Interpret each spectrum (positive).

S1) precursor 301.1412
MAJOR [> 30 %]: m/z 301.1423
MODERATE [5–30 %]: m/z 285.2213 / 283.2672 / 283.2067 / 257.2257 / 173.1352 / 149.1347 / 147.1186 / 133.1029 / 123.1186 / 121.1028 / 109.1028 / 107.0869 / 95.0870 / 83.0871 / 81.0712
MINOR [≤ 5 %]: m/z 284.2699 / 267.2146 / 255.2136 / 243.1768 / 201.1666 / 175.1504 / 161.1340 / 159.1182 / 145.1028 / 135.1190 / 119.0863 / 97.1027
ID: Best ion formula, uncertain: C16H22NaO4+. This ion alone may not settle the call. RT 7.4 min.

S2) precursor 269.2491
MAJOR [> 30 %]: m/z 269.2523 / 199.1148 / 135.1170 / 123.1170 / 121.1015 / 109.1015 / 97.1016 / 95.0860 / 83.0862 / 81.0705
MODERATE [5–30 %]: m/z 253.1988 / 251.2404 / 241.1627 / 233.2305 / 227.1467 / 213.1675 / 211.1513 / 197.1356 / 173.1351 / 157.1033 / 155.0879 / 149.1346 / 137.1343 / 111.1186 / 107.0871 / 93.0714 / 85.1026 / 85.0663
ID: Precursor loses H2O to 251.2404. Fragments with one fitting formula: 123.1170 C9H15+, 109.1015 C8H13+, 97.1016 C7H13+, 95.0860 C7H11+, 83.0862 C6H11+, 81.0705 C6H9+. No formula scored well. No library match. RT 7.3 min.

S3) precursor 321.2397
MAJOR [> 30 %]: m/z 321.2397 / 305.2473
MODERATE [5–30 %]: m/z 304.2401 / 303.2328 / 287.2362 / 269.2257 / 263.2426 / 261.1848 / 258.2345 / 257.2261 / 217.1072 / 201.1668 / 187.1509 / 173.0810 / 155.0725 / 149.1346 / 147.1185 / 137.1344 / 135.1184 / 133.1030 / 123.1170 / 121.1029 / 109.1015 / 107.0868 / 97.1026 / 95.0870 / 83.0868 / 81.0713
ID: Best ion formula, uncertain: C18H34NaO3+. A better scan would help confirm this. RT 7.3 min.

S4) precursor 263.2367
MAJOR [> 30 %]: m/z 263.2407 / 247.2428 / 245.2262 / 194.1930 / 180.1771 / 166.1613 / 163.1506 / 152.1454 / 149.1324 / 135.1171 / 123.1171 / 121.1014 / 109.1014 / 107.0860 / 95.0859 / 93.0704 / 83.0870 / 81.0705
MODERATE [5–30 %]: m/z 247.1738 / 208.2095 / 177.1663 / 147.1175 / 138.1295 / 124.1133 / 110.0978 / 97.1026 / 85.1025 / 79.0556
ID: Precursor loses H2O to 245.2262. Fragments with one fitting formula: 149.1324 C11H17+, 147.1175 C11H15+, 135.1171 C10H15+, 123.1171 C9H15+, 121.1014 C9H13+, 109.1014 C8H13+, 107.0860 C8H11+, 95.0859 C7H11+, 93.0704 C7H9+, 81.0705 C6H9+. No formula scored well. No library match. RT 7.4 min.

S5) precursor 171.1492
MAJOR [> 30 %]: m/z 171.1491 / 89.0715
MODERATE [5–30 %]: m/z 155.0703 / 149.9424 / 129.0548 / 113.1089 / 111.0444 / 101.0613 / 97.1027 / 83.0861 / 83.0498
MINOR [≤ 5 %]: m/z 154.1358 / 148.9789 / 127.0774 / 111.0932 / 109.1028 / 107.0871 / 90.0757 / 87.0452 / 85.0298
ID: Likely formula C9H18N2O ([M+H]+, ion C9H19N2O+). RT 7.5 min.
Peak formulas, by exact mass: m/z 83.0498 C5H7O+ | m/z 83.0861 C6H11+ | m/z 89.0715 C3H9N2O+ | m/z 171.1491 C9H19N2O+ (precursor)

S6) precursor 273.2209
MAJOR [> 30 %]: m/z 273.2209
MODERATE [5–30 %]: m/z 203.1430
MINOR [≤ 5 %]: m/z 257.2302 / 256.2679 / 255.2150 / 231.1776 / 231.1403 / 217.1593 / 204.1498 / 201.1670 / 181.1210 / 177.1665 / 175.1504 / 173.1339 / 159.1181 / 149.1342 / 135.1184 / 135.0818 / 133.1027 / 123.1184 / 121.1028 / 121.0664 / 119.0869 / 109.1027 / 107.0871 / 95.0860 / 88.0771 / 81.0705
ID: Ion formula C19H29O+; adduct and structure open. A better scan would help confirm this. RT 7.3 min.

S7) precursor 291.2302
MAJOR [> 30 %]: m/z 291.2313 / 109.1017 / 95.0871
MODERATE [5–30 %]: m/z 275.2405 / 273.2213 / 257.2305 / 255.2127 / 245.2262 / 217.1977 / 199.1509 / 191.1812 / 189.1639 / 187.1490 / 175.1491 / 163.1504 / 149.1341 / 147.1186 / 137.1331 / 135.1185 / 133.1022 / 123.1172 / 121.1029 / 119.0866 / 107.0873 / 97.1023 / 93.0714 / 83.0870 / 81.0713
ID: Precursor loses H2O to 273.2213, CH2O2 to 245.2262. Fragments with one fitting formula: 137.1331 C10H17+, 123.1172 C9H15+, 109.1017 C8H13+. No formula scored well. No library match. RT 7.5 min.

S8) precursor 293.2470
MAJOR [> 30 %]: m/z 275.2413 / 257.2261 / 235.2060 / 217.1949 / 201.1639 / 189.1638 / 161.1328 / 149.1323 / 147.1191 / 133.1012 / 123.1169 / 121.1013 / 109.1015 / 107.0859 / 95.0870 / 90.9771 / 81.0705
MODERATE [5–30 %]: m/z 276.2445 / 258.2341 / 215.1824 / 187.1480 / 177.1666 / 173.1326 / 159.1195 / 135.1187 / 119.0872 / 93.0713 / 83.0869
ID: Precursor loses 2 H2O to 257.2261. Fragments with one fitting formula: 161.1328 C12H17+, 133.1012 C10H13+, 123.1169 C9H15+, 121.1013 C9H13+, 109.1015 C8H13+, 107.0859 C8H11+, 81.0705 C6H9+. No formula scored well. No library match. RT 7.4 min.

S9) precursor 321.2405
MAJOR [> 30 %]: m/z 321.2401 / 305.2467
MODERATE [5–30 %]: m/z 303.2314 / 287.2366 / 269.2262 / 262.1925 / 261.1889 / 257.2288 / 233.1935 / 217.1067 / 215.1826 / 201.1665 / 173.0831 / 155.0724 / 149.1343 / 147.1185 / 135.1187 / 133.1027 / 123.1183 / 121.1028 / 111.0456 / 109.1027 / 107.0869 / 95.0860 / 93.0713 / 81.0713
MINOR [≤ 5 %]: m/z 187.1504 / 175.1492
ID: Best ion formula, uncertain: C18H34NaO3+. A better scan would help confirm this. RT 7.4 min.

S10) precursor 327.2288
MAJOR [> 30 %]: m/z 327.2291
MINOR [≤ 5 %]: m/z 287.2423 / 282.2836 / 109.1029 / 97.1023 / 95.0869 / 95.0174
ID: Best ion formula, uncertain: C20H32NaO2+. A better scan would help confirm this. RT 7.4 min.

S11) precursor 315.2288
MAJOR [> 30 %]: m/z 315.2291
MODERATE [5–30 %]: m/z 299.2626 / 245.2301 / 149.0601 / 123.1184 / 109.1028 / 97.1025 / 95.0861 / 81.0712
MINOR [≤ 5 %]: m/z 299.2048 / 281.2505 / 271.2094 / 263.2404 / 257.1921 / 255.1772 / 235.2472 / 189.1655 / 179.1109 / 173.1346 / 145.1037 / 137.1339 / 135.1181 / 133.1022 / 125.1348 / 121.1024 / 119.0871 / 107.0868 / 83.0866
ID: Ion formula C19H32NaO2+; adduct and structure open. This ion alone may not settle the call. RT 7.3 min.

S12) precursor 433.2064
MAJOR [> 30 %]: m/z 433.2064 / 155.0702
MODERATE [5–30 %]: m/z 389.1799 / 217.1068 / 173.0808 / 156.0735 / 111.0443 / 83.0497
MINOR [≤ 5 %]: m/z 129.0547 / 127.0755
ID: [M+H]+ of C20H32O10; best candidate, uncertain: 1,4,7,14,17,20-hexaoxacyclohexacosane-8,13,21,26-tetrone, O=C1CCCCC(=O)OCCOCCOC(=O)CCCCC(=O)OCCOCCO1. Class: Carboxylic acids and derivatives. RT 7.4 min.
Peak formulas, by exact mass: m/z 83.0497 C5H7O+ | m/z 111.0443 C6H7O2+ | m/z 127.0755 C7H11O2+ | m/z 129.0547 C6H9O3+ | m/z 155.0702 C8H11O3+ | m/z 173.0808 C8H13O4+ | m/z 433.2064 C20H33O10+ (precursor)
Ranked candidates for C20H32O10 [M+H]+: 1,4,7,14,17,20-hexaoxacyclohexacosane-8,13,21,26-tetrone, O=C1CCCCC(=O)OCCOCCOC(=O)CCCCC(=O)OCCOCCO1, p=67% | something else, p=33%

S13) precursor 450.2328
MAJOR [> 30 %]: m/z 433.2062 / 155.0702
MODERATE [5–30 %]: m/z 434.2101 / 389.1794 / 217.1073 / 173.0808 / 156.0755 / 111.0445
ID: Likely 1,4,7,14,17,20-hexaoxacyclohexacosane-8,13,21,26-tetrone, O=C1CCCCC(=O)OCCOCCOC(=O)CCCCC(=O)OCCOCCO1 (C20H32O10, [M+NH4]+). Class: Carboxylic acids and derivatives. RT 7.4 min.
Peak formulas, by exact mass: m/z 111.0445 C6H7O2+ | m/z 155.0702 C8H11O3+ | m/z 173.0808 C8H13O4+ | m/z 217.1073 C10H17O5+
Ranked candidates for C20H32O10 [M+NH4]+: 1,4,7,14,17,20-hexaoxacyclohexacosane-8,13,21,26-tetrone, O=C1CCCCC(=O)OCCOCCOC(=O)CCCCC(=O)OCCOCCO1, p=74% | something else, p=26%

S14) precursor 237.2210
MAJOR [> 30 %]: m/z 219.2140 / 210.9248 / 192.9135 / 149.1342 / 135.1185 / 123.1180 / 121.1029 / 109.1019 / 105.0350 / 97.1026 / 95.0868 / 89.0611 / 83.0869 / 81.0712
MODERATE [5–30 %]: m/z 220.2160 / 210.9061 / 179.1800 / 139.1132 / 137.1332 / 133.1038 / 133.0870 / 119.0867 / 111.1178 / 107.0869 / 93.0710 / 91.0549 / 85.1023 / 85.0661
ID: Fragments with one fitting formula: 137.1332 C10H17+, 123.1180 C9H15+, 111.1178 C8H15+, 109.1019 C8H13+. No formula scored well. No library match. RT 7.5 min.

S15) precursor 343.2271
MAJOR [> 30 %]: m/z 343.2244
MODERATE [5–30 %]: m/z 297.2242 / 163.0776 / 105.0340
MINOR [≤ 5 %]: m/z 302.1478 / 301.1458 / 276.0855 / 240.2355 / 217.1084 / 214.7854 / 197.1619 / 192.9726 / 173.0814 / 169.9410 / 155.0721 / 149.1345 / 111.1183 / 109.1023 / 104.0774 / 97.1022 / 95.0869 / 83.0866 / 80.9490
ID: Precursor loses CH2O2 to 297.2242. Fragments with one fitting formula: 109.1023 C8H13+, 97.1022 C7H13+. No formula scored well. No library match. RT 7.4 min.

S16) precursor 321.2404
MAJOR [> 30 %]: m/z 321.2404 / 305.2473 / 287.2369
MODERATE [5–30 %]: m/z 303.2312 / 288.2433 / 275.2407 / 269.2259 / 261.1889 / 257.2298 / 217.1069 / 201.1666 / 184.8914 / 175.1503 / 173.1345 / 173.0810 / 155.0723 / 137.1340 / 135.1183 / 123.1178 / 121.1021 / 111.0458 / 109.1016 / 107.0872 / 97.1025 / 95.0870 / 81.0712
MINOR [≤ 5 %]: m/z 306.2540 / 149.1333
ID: Best ion formula, uncertain: C18H34NaO3+. A better scan would help confirm this. RT 7.5 min.

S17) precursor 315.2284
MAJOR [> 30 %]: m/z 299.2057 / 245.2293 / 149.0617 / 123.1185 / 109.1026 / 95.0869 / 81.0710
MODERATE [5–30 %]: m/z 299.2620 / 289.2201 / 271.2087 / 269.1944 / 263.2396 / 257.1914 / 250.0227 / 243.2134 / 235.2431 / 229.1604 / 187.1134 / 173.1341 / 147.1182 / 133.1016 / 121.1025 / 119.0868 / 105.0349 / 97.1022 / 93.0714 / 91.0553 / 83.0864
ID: Fragments with one fitting formula: 133.1016 C10H13+, 97.1022 C7H13+, 91.0553 C7H7+, 83.0864 C6H11+. No formula scored well. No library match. RT 7.4 min.

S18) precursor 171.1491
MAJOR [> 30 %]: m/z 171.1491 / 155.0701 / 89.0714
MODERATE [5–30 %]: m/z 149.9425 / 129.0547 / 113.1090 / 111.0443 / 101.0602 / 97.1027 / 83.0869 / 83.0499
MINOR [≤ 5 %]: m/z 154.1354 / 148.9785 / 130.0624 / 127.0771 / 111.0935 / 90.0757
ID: Likely formula C9H18N2O ([M+H]+, ion C9H19N2O+). RT 7.3 min.

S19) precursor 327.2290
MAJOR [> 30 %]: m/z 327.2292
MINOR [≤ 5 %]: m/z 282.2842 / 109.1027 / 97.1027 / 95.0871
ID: Best ion formula, uncertain: C20H32NaO2+. This ion alone may not settle the call. RT 7.3 min.

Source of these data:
Organism or sample type: Homo sapiens
MS platform: Q Exactive
Study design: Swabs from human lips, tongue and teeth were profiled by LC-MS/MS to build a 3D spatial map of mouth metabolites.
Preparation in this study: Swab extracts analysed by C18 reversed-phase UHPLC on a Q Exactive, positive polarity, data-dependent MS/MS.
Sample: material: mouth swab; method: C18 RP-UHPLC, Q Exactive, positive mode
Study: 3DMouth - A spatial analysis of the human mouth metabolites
